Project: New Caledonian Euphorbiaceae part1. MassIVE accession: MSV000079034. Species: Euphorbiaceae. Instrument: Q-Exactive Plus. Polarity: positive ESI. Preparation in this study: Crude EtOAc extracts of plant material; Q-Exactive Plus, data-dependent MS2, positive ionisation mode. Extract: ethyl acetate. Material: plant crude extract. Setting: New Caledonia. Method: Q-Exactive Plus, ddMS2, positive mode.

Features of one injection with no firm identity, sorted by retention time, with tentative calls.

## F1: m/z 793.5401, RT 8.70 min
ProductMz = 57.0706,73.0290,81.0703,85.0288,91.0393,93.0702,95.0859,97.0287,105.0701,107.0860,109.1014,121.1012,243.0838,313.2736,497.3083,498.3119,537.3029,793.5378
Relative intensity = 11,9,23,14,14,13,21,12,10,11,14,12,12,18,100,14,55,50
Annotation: By mass alone: 109.1014 C8H13+, 107.0860 C8H11+, 105.0701 C8H9+, 97.0287 C5H5O2+, 95.0859 C7H11+, 93.0702 C7H9+, 91.0393 C3H7O3+, 85.0288 C4H5O2+, 81.0703 C6H9+, 73.0290 C3H5O2+. Formula: undetermined. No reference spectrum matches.

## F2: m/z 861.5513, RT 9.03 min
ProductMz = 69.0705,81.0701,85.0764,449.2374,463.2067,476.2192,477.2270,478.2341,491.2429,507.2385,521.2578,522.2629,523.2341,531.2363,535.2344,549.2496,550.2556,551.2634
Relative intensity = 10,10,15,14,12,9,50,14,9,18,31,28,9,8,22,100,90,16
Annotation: By mass alone: 85.0764 C4H9N2+, 81.0701 C6H9+, 69.0705 C5H9+. Formula: undetermined. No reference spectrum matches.

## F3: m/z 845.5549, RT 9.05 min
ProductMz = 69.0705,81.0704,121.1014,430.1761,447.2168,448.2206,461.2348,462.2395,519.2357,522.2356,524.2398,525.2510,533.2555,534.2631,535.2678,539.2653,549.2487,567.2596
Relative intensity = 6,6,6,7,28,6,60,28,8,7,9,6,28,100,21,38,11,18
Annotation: By mass alone: 81.0704 C6H9+, 69.0705 C5H9+. Formula: undetermined. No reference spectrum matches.

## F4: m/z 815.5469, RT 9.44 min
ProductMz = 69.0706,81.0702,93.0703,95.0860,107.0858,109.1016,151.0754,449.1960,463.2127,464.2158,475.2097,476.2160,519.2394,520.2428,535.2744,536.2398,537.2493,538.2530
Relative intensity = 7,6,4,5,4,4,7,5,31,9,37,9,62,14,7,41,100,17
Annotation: By mass alone: 95.0860 C7H11+, 81.0702 C6H9+. Formula: undetermined. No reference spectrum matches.

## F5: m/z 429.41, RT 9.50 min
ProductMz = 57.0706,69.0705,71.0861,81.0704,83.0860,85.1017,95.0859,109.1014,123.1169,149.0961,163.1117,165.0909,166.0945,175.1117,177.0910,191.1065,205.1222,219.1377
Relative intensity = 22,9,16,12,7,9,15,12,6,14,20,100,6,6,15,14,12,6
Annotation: By mass alone: 163.1117 C11H15O+, 149.0961 C10H13O+, 109.1014 C8H13+, 95.0859 C7H11+, 85.1017 C6H13+, 83.0860 C6H11+, 81.0704 C6H9+, 71.0861 C5H11+, 69.0705 C5H9+. Formula: undetermined. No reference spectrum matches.

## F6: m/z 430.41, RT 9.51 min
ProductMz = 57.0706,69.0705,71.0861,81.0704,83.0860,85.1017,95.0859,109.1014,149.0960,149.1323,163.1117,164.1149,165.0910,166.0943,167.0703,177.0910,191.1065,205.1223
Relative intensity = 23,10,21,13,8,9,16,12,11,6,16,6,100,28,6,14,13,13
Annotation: By mass alone: 163.1117 C11H15O+, 149.1323 C11H17+, 149.0960 C10H13O+, 109.1014 C8H13+, 95.0859 C7H11+, 85.1017 C6H13+, 83.0860 C6H11+, 81.0704 C6H9+, 71.0861 C5H11+, 69.0705 C5H9+. Formula: undetermined. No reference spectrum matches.

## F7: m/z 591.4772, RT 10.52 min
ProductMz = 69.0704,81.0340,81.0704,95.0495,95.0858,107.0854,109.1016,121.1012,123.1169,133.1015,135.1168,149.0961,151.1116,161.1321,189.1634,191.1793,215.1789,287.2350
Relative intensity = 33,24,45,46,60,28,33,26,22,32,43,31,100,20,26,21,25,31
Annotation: By mass alone: 161.1321 C12H17+, 151.1116 C10H15O+, 149.0961 C10H13O+, 109.1016 C8H13+, 107.0854 C8H11+, 95.0858 C7H11+, 95.0495 C6H7O+, 81.0704 C6H9+, 81.0340 C5H5O+, 69.0704 C5H9+. Formula: undetermined. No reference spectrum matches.

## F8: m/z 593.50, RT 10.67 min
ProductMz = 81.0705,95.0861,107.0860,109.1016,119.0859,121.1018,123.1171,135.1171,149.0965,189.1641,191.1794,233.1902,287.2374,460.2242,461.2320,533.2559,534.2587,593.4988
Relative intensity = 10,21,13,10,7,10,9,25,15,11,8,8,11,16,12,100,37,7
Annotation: By mass alone: 149.0965 C10H13O+, 119.0859 C9H11+, 109.1016 C8H13+, 107.0860 C8H11+, 95.0861 C7H11+, 81.0705 C6H9+. Formula: undetermined. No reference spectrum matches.

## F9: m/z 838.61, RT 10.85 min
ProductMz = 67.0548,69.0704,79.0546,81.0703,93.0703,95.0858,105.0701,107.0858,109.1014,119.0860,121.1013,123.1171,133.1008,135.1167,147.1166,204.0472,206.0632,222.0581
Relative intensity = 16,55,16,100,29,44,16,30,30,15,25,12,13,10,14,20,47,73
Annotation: By mass alone: 119.0860 C9H11+, 109.1014 C8H13+, 107.0858 C8H11+, 105.0701 C8H9+, 95.0858 C7H11+, 93.0703 C7H9+, 81.0703 C6H9+, 79.0546 C6H7+, 69.0704 C5H9+, 67.0548 C5H7+. Formula: undetermined. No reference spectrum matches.

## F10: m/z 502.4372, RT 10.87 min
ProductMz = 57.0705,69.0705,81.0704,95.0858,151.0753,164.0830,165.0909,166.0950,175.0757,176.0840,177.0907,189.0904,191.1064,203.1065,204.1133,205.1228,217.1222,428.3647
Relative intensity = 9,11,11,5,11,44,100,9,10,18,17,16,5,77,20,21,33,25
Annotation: By mass alone: 81.0704 C6H9+, 69.0705 C5H9+, 57.0705 C4H9+. Formula: undetermined. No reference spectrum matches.
